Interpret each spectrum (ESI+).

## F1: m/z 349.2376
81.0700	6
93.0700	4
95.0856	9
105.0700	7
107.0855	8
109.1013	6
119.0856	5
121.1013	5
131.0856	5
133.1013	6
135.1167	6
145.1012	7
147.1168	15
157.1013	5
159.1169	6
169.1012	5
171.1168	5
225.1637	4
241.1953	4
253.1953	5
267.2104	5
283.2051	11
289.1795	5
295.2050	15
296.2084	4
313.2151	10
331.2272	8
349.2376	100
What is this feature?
Tentatively Alfadolone, CC12CC(=O)C3C(CCC4CC(O)CCC43C)C1CCC2C(=O)CO (C21H32O4, [M+H]+). Elutes at 2.8 min.
Ranked candidates for C21H32O4 [M+H]+: Alfadolone, CC12CC(=O)C3C(CCC4CC(O)CCC43C)C1CCC2C(=O)CO 0.52 | CC(=O)C1(O)CCC2C3CCC4CC(O)CCC4(C)C3C(=O)CC21C 0.08 | none of these 0.40
Peak assignments: 81.0700 C6H9+ | 93.0700 C7H9+ | 95.0856 C7H11+ | 105.0700 C8H9+ | 107.0855 C8H11+ | 109.1013 C8H13+ | 119.0856 C9H11+ | 121.1013 C9H13+ | 131.0856 C10H11+ | 133.1013 C10H13+ | 135.1167 C10H15+ | 145.1012 C11H13+ | 147.1168 C11H15+ | 157.1013 C12H13+ | 159.1169 C12H15+ | 169.1012 C13H13+ | 171.1168 C13H15+ | 241.1953 C18H25+ | 253.1953 C19H25+ (C2H8O4 lost) | 267.2104 C20H27+ (CH6O4 lost) | 283.2051 C20H27O+ (CH6O3 lost) | 289.1795 C18H25O3+ (C3H8O lost) | 295.2050 C21H27O+ (3 H2O lost) | 313.2151 C21H29O2+ (2 H2O lost) | 331.2272 C21H31O3+ (H2O lost) | 349.2376 C21H33O4+ (precursor)

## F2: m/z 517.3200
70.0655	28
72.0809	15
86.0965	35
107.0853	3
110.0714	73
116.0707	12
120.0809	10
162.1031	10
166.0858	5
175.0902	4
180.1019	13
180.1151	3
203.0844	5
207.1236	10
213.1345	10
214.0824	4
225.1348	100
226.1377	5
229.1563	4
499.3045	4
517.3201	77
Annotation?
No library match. Formula: undetermined. Small ions: 120.0809 C8H10N+, 116.0707 C5H10NO2+, 86.0965 C5H12N+, 72.0809 C4H10N+, 70.0655 C4H8N+. Possible markers: 86.0965 (leucine or isoleucine immonium), 70.0655 (proline immonium). Elutes at 2.8 min.

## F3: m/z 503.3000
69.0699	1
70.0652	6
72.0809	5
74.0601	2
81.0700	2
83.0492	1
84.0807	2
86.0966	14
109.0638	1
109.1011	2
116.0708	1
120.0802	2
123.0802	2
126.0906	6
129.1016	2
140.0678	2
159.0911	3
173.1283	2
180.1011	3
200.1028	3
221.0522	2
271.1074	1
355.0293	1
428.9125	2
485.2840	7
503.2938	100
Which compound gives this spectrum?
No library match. Formula: undetermined. Small ions: 116.0708 C5H10NO2+, 109.1011 C8H13+, 86.0966 C5H12N+, 84.0807 C5H10N+, 81.0700 C6H9+, 74.0601 C3H8NO+, 72.0809 C4H10N+, 70.0652 C4H8N+, 69.0699 C5H9+. Possible markers: 86.0966 (leucine or isoleucine immonium), 84.0807 (lysine or pipecolate immonium), 70.0652 (proline immonium). Elutes at 2.8 min.

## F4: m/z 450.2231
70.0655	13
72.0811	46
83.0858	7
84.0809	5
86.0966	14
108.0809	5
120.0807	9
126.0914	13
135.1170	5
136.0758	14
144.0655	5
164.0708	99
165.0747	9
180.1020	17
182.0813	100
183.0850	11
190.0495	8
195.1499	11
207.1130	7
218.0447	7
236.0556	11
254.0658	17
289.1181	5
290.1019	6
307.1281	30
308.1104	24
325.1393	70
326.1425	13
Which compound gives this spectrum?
Tentative composition C22H32N3O7+. A better scan would help confirm this. Elutes at 2.8 min.
Peak assignments: 70.0655 C4H8N+ | 72.0811 C4H10N+ | 83.0858 C6H11+ | 84.0809 C5H10N+ | 86.0966 C5H12N+ | 108.0809 C7H10N+ | 120.0807 C8H10N+ | 126.0914 C7H12NO+ | 135.1170 C10H15+ | 136.0758 C8H10NO+ | 144.0655 C6H10NO3+ | 164.0708 C9H10NO2+ | 180.1020 C10H14NO2+ | 182.0813 C9H12NO3+ | 190.0495 C10H8NO3+ | 195.1499 C11H19N2O+ | 207.1130 C11H15N2O2+ | 218.0447 C11H8NO4+ | 236.0556 C11H10NO5+ | 254.0658 C11H12NO6+ | 289.1181 C15H17N2O4+ | 290.1019 C15H16NO5+ | 307.1281 C15H19N2O5+ | 325.1393 C15H21N2O6+

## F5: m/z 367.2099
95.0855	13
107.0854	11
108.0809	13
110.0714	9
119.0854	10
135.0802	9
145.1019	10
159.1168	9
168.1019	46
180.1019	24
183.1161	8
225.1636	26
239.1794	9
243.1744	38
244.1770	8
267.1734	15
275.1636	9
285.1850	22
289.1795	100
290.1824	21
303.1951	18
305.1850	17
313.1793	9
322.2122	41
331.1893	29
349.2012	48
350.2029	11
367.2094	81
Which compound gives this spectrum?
Ion C20H31O6+, likely [M+H]+ of C20H30O6; structure open. A better scan would help confirm this. Elutes at 2.9 min.
Peak assignments: 95.0855 C7H11+ | 107.0854 C8H11+ | 119.0854 C9H11+ | 135.0802 C9H11O+ | 145.1019 C11H13+ | 159.1168 C12H15+ | 183.1161 C14H15+ | 225.1636 C17H21+ | 239.1794 C18H23+ | 243.1744 C17H23O+ | 267.1734 C19H23O+ | 275.1636 C17H23O3+ (C3H8O3 lost) | 285.1850 C19H25O2+ (CH6O4 lost) | 289.1795 C18H25O3+ (C2H6O3 lost) | 303.1951 C19H27O3+ (CH2O2 + H2O lost) | 313.1793 C20H25O3+ (3 H2O lost) | 322.2122 C19H30O4+• | 331.1893 C20H27O4+ (2 H2O lost) | 349.2012 C20H29O5+ (H2O lost) | 367.2094 C20H31O6+ (precursor)

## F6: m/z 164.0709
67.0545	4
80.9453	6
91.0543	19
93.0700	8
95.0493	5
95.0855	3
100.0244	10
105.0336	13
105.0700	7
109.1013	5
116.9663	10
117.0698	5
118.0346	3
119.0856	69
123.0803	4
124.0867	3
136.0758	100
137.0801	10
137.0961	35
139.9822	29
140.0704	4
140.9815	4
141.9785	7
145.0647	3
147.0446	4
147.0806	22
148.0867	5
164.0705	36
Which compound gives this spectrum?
Ion formula C9H10NO2+; adduct and structure open. Elutes at 2.9 min.

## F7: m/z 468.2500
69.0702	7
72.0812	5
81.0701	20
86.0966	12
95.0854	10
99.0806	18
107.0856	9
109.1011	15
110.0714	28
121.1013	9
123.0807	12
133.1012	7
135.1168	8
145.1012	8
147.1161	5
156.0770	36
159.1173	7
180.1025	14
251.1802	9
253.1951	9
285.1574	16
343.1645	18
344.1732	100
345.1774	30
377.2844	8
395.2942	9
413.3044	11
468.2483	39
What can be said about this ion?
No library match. Formula candidates: C26H34N3O5+, score 0.15. Small ions: 159.1173 C12H15+, 145.1012 C11H13+, 135.1168 C10H15+, 133.1012 C10H13+, 121.1013 C9H13+, 109.1011 C8H13+, 107.0856 C8H11+, 95.0854 C7H11+, 86.0966 C5H12N+, 81.0701 C6H9+, 69.0702 C5H9+. Elutes at 3.0 min.

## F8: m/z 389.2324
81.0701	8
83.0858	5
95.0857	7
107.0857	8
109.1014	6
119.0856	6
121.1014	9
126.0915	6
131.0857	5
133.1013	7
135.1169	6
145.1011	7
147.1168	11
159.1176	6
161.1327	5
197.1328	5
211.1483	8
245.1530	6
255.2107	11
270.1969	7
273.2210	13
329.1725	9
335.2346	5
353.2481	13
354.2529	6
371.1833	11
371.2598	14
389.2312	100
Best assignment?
Ion C21H34NaO5+, likely [M+Na]+ of C21H34O5; structure open. A better scan would help confirm this. Elutes at 3.0 min.
Peak assignments: 81.0701 C6H9+ | 83.0858 C6H11+ | 95.0857 C7H11+ | 107.0857 C8H11+ | 109.1014 C8H13+ | 119.0856 C9H11+ | 121.1014 C9H13+ | 131.0857 C10H11+ | 133.1013 C10H13+ | 135.1169 C10H15+ | 145.1011 C11H13+ | 147.1168 C11H15+ | 159.1176 C12H15+ | 161.1327 C12H17+ | 197.1328 C15H17+ | 211.1483 C16H19+ | 255.2107 C19H27+ | 329.1725 C18H26NaO4+ (C3H8O lost) | 389.2312 C21H34NaO5+ (precursor)

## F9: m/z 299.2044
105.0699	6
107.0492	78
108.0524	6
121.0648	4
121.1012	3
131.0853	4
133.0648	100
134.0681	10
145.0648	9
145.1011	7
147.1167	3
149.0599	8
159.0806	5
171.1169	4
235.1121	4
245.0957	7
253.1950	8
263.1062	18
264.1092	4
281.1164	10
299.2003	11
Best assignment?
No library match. Formula: undetermined. Elutes at 3.0 min.

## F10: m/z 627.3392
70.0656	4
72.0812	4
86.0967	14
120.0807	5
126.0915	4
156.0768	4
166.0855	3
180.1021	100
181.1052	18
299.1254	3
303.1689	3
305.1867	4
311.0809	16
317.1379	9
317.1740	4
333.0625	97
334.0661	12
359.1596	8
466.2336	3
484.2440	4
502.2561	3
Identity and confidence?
Tentative composition C33H47N4O8+. Elutes at 3.1 min.
Peak assignments: 72.0812 C4H10N+ | 86.0967 C5H12N+ | 120.0807 C8H10N+ | 180.1021 C10H14NO2+ | 311.0809 C20H11N2O2+ | 359.1596 C19H23N2O5+

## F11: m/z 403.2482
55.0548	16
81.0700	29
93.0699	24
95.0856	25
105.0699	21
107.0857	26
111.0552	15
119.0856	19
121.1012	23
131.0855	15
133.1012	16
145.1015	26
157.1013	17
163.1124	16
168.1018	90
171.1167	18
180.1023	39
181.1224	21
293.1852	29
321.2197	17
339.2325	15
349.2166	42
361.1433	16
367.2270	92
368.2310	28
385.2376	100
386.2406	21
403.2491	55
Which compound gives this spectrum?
Ion C24H35O5+, likely [M+H]+ of C24H34O5; structure open. Likely class: Steroids and steroid derivatives. Elutes at 3.1 min.
Ranked candidates for C24H34O5 [M+H]+: CC(CCC(=O)O)C1CCC2C3CC(=O)C4CC(=O)CCC4(C)C3CC(=O)C12C 0.05 | Dehydrocholic acid, CC(CCC(=O)O)C1CCC2C3C(=O)CC4CC(=O)CCC4(C)C3CC(=O)C12C 0.04 | 3,12,15-Trioxo-5beta-cholan-24-oic Acid, CC(CCC(=O)O)C1CC(=O)C2C3CCC4CC(=O)CCC4(C)C3CC(=O)C12C 0.03 | none of these 0.88
Peak assignments: 55.0548 C4H7+ | 81.0700 C6H9+ | 93.0699 C7H9+ | 95.0856 C7H11+ | 105.0699 C8H9+ | 107.0857 C8H11+ | 119.0856 C9H11+ | 121.1012 C9H13+ | 131.0855 C10H11+ | 133.1012 C10H13+ | 145.1015 C11H13+ | 157.1013 C12H13+ | 163.1124 C11H15O+ | 171.1167 C13H15+ | 181.1224 C11H17O2+ | 321.2197 C23H29O+ (CH6O4 lost) | 339.2325 C23H31O2+ (CH2O2 + H2O lost) | 349.2166 C24H29O2+ (3 H2O lost) | 367.2270 C24H31O3+ (2 H2O lost) | 385.2376 C24H33O4+ (H2O lost) | 403.2491 C24H35O5+ (precursor)

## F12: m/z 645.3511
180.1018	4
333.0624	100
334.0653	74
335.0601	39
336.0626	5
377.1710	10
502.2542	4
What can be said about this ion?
Ion C33H49N4O9+, likely [M+H]+ of C33H48N4O9; structure open. A better scan would help confirm this. Elutes at 3.1 min.
Peak assignments: 377.1710 C19H25N2O6+ | 502.2542 C26H36N3O7+

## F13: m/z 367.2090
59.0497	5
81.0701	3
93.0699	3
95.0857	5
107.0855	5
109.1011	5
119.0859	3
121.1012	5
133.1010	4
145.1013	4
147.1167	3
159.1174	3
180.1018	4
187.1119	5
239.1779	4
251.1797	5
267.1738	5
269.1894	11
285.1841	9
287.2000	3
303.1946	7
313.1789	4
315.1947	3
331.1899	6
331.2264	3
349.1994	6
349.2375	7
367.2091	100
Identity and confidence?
Tentative composition C20H31O6+. A better scan would help confirm this. Elutes at 3.3 min.
Peak assignments: 59.0497 C3H7O+ | 81.0701 C6H9+ | 93.0699 C7H9+ | 95.0857 C7H11+ | 107.0855 C8H11+ | 109.1011 C8H13+ | 119.0859 C9H11+ | 121.1012 C9H13+ | 133.1010 C10H13+ | 145.1013 C11H13+ | 147.1167 C11H15+ | 159.1174 C12H15+ | 187.1119 C13H15O+ | 239.1779 C18H23+ | 251.1797 C19H23+ | 267.1738 C19H23O+ | 269.1894 C19H25O+ (CH6O5 lost) | 285.1841 C19H25O2+ (CH6O4 lost) | 287.2000 C19H27O2+ (CH4O4 lost) | 303.1946 C19H27O3+ (CH2O2 + H2O lost) | 313.1789 C20H25O3+ (3 H2O lost) | 331.1899 C20H27O4+ (2 H2O lost) | 349.1994 C20H29O5+ (H2O lost) | 367.2091 C20H31O6+ (precursor)

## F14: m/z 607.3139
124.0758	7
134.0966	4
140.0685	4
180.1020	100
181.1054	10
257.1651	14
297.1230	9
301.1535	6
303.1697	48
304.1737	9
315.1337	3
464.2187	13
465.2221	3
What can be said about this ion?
Ion C33H43N4O7+, likely [M+H]+ of C33H42N4O7; structure open. Elutes at 3.3 min.
Peak assignments: 124.0758 C7H10NO+ | 180.1020 C10H14NO2+ | 257.1651 C16H21N2O+ | 297.1230 C17H17N2O3+ | 301.1535 C17H21N2O3+ | 303.1697 C17H23N2O3+ | 464.2187 C26H30N3O5+

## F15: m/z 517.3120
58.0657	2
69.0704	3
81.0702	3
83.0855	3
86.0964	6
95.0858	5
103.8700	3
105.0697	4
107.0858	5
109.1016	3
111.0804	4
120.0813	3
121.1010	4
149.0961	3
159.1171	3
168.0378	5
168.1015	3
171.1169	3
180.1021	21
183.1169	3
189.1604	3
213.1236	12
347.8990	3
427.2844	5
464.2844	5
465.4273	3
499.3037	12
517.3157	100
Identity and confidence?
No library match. Formula candidates: C25H45N2O9+, score 0.55. Top candidate: [M+H]+ of C25H44N2O9. Under C25H45N2O9+: main product ions: 499.3037 C25H43N2O8+, 464.2844 C22H42NO9+, 213.1236 C10H17N2O3+, 189.1604 C9H21N2O2+, 183.1169 C14H15+, 180.1021 C10H14NO2+, 171.1169 C13H15+, 168.1015 C9H14NO2+, 159.1171 C12H15+, 149.0961 C10H13O+, 121.1010 C9H13+, 120.0813 C8H10N+, 111.0804 C7H11O+, 109.1016 C8H13+, 107.0858 C8H11+, 105.0697 C8H9+, 95.0858 C7H11+, 86.0964 C5H12N+, 83.0855 C6H11+, 81.0702 C6H9+, 69.0704 C5H9+, 58.0657 C3H8N+. Mass differences fit H2O to 499.3037. Elutes at 3.3 min.

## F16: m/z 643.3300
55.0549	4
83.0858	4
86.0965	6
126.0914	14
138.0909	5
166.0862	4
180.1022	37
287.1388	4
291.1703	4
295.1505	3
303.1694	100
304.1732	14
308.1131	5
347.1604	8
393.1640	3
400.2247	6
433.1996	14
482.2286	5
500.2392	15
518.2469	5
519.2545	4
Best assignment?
Ion C33H47N4O9+, likely [M+H]+ of C33H46N4O9; structure open. Elutes at 3.5 min.
Peak assignments: 86.0965 C5H12N+ | 126.0914 C7H12NO+ | 138.0909 C8H12NO+ | 180.1022 C10H14NO2+ | 287.1388 C16H19N2O3+ | 303.1694 C17H23N2O3+ | 308.1131 C15H18NO6+ | 347.1604 C18H23N2O5+ | 482.2286 C26H32N3O6+ | 500.2392 C26H34N3O7+ | 518.2469 C26H36N3O8+

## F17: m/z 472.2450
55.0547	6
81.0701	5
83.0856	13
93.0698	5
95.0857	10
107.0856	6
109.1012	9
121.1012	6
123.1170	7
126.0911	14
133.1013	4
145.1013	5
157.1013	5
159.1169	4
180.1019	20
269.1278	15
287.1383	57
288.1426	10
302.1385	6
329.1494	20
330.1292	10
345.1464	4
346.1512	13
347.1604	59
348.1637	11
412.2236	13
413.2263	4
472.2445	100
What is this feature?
Tentative composition C25H34N3O6+. Elutes at 3.5 min.
Peak assignments: 55.0547 C4H7+ | 81.0701 C6H9+ | 83.0856 C6H11+ | 93.0698 C7H9+ | 95.0857 C7H11+ | 107.0856 C8H11+ | 109.1012 C8H13+ | 121.1012 C9H13+ | 123.1170 C9H15+ | 126.0911 C7H12NO+ | 133.1013 C10H13+ | 145.1013 C11H13+ | 157.1013 C12H13+ | 159.1169 C12H15+ | 180.1019 C10H14NO2+ | 269.1278 C16H17N2O2+ | 287.1383 C16H19N2O3+ | 302.1385 C17H20NO4+ | 329.1494 C18H21N2O4+ | 346.1512 C18H22N2O5+• | 347.1604 C18H23N2O5+ | 412.2236 C23H30N3O4+ (C2H4O2 lost) | 472.2445 C25H34N3O6+ (precursor)

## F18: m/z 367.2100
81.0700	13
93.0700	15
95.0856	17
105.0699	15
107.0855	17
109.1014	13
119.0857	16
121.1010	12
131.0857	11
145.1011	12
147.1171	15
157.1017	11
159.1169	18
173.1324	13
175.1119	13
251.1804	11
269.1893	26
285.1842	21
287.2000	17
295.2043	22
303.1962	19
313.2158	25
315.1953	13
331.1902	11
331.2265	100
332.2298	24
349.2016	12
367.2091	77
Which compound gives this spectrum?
Ion C20H31O6+, likely [M+H]+ of C20H30O6; structure open. A better scan would help confirm this. Elutes at 3.5 min.
Peak assignments: 81.0700 C6H9+ | 93.0700 C7H9+ | 95.0856 C7H11+ | 105.0699 C8H9+ | 107.0855 C8H11+ | 109.1014 C8H13+ | 119.0857 C9H11+ | 121.1010 C9H13+ | 131.0857 C10H11+ | 145.1011 C11H13+ | 147.1171 C11H15+ | 157.1017 C12H13+ | 159.1169 C12H15+ | 173.1324 C13H17+ | 175.1119 C12H15O+ | 251.1804 C19H23+ | 269.1893 C19H25O+ (CH6O5 lost) | 285.1842 C19H25O2+ (CH6O4 lost) | 287.2000 C19H27O2+ (CH4O4 lost) | 303.1962 C19H27O3+ (CH2O2 + H2O lost) | 331.1902 C20H27O4+ (2 H2O lost) | 349.2016 C20H29O5+ (H2O lost) | 367.2091 C20H31O6+ (precursor)

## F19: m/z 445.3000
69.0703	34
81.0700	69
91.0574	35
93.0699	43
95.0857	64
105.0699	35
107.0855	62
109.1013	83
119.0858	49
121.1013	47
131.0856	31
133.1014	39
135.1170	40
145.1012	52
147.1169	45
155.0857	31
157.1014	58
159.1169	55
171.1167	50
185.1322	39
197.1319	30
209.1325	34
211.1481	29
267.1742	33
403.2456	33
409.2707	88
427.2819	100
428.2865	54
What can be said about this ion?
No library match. Formula: undetermined. Small ions: 171.1167 C13H15+, 159.1169 C12H15+, 157.1014 C12H13+, 155.0857 C12H11+, 147.1169 C11H15+, 145.1012 C11H13+, 135.1170 C10H15+, 133.1014 C10H13+, 131.0856 C10H11+, 121.1013 C9H13+, 119.0858 C9H11+, 109.1013 C8H13+, 107.0855 C8H11+, 105.0699 C8H9+, 95.0857 C7H11+, 93.0699 C7H9+, 81.0700 C6H9+, 69.0703 C5H9+. Elutes at 3.6 min.

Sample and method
Species: Rattus norvegicus
Mass spectrometer: Q Exactive
Preparation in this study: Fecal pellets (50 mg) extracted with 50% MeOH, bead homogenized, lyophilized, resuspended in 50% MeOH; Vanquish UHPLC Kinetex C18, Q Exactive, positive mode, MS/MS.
Sample metadata: material: feces
Project: ONR RatStudy
Accession: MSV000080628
